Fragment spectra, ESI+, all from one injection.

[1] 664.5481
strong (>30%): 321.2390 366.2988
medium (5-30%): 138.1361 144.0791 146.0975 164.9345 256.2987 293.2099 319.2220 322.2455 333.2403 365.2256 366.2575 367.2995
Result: Best ion formula, uncertain: C40H74NO6+. A better scan would help confirm this. Some main peaks are unassigned, so the spectrum may be mixed. RT 467 s.

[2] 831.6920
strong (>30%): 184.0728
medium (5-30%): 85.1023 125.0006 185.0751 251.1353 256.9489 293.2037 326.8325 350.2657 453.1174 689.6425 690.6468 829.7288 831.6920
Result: Tentatively the lipid SM 42:1;O3 (C47H95N2O7P, [M+H]+). RT 476 s.
Annotated peaks: 831.6920 = C47H96N2O7P+ precursor; 690.6468 = C41H89NO4P+ loss of C6H7NO3; 184.0728 = C5H15NO4P+; 125.0006 = C2H6O4P+; 85.1023 = C6H13+

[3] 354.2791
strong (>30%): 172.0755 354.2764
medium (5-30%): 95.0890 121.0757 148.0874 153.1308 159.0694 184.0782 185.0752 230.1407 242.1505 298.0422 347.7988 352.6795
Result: Best ion formula, uncertain: C24H36NO+. RT 481 s.

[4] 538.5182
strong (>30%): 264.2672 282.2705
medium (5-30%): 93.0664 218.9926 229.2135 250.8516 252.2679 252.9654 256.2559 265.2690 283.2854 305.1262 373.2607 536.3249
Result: Tentatively the lipid Cer 34:1;O2 (C34H67NO3, [M+H]+). Some main peaks are unassigned, so the spectrum may be mixed. RT 485 s.

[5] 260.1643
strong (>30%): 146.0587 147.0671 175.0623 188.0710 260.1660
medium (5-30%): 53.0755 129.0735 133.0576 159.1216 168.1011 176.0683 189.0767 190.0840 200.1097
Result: [M+H]+ of C16H21NO2; a weak lead is 2-heptyl-3-hydroxy-4(1H)-Quinolone, CCCCCCCc1nc2ccccc2c(O)c1O or something close to it. Likely class: Quinolines and derivatives. RT 485 s.
Candidates for C16H21NO2 [M+H]+, with the chance of each: 2-heptyl-3-hydroxy-4(1H)-Quinolone, CCCCCCCc1nc2ccccc2c(O)c1O, p=43%; other, p=57%
Annotated peaks: 260.1660 = C16H22NO2+ precursor; 189.0767 = C11H11NO2+•; 188.0710 = C11H10NO2+ loss of C5H12; 175.0623 = C10H9NO2+•; 168.1011 = C9H14NO2+ loss of C7H8; 147.0671 = C9H9NO+•; 146.0587 = C9H8NO+ loss of C7H14O

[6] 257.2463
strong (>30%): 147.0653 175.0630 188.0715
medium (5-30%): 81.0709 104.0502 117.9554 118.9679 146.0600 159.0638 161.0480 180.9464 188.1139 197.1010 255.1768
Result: Unassigned. RT 518 s.

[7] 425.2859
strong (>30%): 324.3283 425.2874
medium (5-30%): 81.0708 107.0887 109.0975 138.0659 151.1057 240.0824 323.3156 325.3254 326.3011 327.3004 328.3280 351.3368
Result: Low-mass fragments fit 81.0708 C6H9+. RT 525 s.

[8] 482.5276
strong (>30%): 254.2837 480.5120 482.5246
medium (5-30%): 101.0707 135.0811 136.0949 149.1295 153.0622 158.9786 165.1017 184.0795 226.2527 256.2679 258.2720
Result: Candidate ion formulas, none certain: C32H68NO+ (33% of fragment height). If right, neutral C32H67NO, [M+H]+. If C32H68NO+: main product ions: 254.2837 C17H36N+, 226.2527 C15H32N+. RT 536 s.

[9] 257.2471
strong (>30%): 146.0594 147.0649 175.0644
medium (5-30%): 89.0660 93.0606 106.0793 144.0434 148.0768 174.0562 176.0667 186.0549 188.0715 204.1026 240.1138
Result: Best ion formula, uncertain: C16H33O2+. Some main peaks are unassigned, so the spectrum may be mixed. RT 543 s.

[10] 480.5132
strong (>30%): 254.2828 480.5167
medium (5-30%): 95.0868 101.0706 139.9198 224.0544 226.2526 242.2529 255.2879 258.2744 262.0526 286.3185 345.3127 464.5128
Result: Best ion formula, uncertain: C32H66NO+. A better scan would help confirm this. Some main peaks are unassigned, so the spectrum may be mixed. RT 547 s.

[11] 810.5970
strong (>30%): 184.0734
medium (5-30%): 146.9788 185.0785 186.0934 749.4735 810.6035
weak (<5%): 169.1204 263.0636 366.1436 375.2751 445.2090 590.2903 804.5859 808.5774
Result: Probably PC 38:4, C46H84NO8P, as [M+H]+. RT 555 s.
Annotated peaks: 810.6035 = C46H85NO8P+ precursor; 184.0734 = C5H15NO4P+

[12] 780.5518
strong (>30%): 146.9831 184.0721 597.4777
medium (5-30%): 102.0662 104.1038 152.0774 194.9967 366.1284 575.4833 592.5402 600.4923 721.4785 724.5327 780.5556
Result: Best ion formula, uncertain: C44H79NO8P+. Likely class: Glycerophospholipids. RT 555 s.
Annotated peaks: 780.5556 = C44H79NO8P+ precursor; 721.4785 = C41H70O8P+ loss of C3H9N; 184.0721 = C5H15NO4P+; 146.9831 = C4H4O4P+

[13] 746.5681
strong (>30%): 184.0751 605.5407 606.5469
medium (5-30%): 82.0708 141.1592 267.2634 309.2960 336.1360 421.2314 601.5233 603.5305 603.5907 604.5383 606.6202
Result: Best ion formula, uncertain: C41H81NO8P+. Likely class: Glycerophospholipids. RT 562 s.
Annotated peaks: 606.6202 = C40H80NO2+ loss of CHO6P; 606.5469 = C38H72NO4+ loss of C3H9O4P; 604.5383 = C35H75NO4P+ loss of C6H6O4; 603.5305 = C39H71O4+ loss of C2H10NO4P; 421.2314 = C20H38O7P+; 184.0751 = C12H10NO+

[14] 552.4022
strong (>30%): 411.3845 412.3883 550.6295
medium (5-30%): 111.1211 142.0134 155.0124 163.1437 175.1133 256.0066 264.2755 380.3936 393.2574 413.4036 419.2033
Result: Tentatively the lipid PE O-23:0 (C28H58NO7P, [M+H]+). RT 564 s.

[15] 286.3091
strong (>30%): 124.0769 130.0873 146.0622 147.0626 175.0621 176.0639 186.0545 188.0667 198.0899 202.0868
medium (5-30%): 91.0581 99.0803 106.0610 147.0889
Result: Unknown. RT 564 s.

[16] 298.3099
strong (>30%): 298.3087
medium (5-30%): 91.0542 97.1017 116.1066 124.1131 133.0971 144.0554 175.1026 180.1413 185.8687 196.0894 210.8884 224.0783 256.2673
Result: Best ion formula, uncertain: C19H40NO+. Some main peaks are unassigned, so the spectrum may be mixed. RT 567 s.

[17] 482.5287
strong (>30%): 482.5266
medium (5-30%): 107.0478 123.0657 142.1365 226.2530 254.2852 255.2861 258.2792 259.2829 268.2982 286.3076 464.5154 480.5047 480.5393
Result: Neutral losses: H2O to 464.5154. RT 599 s.

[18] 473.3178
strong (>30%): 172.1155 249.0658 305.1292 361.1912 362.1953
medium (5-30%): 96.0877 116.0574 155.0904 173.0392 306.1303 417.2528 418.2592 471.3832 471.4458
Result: Ion formula C29H46O3P+; adduct and structure open. A better scan would help confirm this. RT 599 s.

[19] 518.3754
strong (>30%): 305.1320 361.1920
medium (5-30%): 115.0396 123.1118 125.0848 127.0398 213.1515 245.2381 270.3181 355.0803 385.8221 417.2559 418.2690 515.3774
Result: No confident match or formula. RT 600 s.

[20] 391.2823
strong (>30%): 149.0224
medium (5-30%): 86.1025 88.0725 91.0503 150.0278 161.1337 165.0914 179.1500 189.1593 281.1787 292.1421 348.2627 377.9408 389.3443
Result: Ion formula C24H39O4+; adduct and structure open. A better scan would help confirm this. Some main peaks are unassigned, so the spectrum may be mixed. RT 601 s.

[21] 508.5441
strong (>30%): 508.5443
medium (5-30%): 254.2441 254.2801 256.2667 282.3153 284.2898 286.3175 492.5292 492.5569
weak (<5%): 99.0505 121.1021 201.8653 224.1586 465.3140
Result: Best ion formula, uncertain: C34H70NO+. A better scan would help confirm this. RT 622 s.

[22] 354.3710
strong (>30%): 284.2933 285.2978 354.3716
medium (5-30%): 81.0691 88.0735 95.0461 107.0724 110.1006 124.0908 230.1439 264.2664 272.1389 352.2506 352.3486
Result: Best ion formula, uncertain: C23H48NO+. A better scan would help confirm this. Some main peaks are unassigned, so the spectrum may be mixed. RT 623 s.

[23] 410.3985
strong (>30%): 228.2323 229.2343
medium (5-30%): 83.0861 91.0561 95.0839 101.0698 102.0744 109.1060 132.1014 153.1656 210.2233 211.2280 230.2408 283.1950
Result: Best ion formula, uncertain: C26H52NO2+. Some main peaks are unassigned, so the spectrum may be mixed. RT 637 s.

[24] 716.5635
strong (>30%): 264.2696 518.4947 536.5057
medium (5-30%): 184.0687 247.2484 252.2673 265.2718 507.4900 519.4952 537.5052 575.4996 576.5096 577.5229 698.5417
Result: Tentatively the lipid HexCer 34:1;O3 (C40H77NO9, [M+H]+). RT 654 s.
Annotated peaks: 576.5096 = C37H68O4+•; 575.4996 = C37H67O4+ loss of C3H11NO5; 537.5052 = C38H65O+ loss of C2H13NO8; 536.5057 = C34H66NO3+ loss of C6H12O6; 519.4952 = C38H63+ loss of C2H15NO9; 518.4947 = C34H64NO2+ loss of C6H14O7; 507.4900 = C37H63+; 264.2696 = C18H34N+; 252.2673 = C17H34N+

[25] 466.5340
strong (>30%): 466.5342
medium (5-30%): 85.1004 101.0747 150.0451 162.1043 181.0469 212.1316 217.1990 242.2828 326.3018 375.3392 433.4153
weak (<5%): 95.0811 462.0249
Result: Best ion formula, uncertain: C32H68N+. RT 658 s.

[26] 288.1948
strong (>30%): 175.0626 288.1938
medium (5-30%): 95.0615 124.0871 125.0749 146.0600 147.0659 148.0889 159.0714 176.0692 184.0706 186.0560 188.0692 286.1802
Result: Ion formula C18H26NO2+; adduct and structure open. RT 661 s.

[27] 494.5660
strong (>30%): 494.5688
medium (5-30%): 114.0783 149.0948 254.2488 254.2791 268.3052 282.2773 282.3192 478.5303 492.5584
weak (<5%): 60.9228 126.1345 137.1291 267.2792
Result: Best ion formula, uncertain: C34H72N+. RT 674 s.

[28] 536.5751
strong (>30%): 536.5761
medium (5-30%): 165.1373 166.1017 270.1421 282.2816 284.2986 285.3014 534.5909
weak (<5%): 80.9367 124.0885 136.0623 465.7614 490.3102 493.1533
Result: Best ion formula, uncertain: C36H74NO+. A better scan would help confirm this. RT 683 s.

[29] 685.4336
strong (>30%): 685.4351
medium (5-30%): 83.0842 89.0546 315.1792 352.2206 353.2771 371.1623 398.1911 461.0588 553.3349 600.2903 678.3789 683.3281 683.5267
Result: Best ion formula, uncertain: C42H63NaO4P+. This ion alone may not settle the call. RT 685 s.

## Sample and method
Source: Pseudomonas aeruginosa
Instrument: maXis
Treatment: bicarbonate
Strain: PACF09
Data set: Bicarbonate and Pseudomonas 3D
Keywords: 3D Microbial culture
Repository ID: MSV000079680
